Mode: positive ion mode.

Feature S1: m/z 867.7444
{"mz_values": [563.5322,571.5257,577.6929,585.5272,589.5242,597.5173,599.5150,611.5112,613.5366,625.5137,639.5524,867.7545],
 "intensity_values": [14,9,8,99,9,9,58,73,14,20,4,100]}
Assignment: The ion is C54H100NaO6+. This scan alone may not settle the call. It comes off at 1681 s.

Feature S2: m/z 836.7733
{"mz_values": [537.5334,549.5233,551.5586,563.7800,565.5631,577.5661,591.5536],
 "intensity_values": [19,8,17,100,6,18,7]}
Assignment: Tentative composition C52H102NO6+. This scan alone may not settle the call. Much of the strong signal is not assigned to this ion. It comes off at 1683 s.

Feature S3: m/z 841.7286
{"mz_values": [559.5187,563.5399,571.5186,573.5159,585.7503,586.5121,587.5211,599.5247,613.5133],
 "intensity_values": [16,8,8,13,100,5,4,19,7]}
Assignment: The ion is C52H98NaO6+. This scan alone may not settle the call. Much of the strong signal is not assigned to this ion. It comes off at 1681 s.

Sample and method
Species: Homo sapiens
Acquired on: LTQ Orbitrap Velos
Study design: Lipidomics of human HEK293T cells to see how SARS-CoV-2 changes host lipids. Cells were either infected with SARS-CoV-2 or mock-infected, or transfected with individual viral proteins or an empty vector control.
Material: cells
Time: 48 h
Strain: HEK293T
Dataset: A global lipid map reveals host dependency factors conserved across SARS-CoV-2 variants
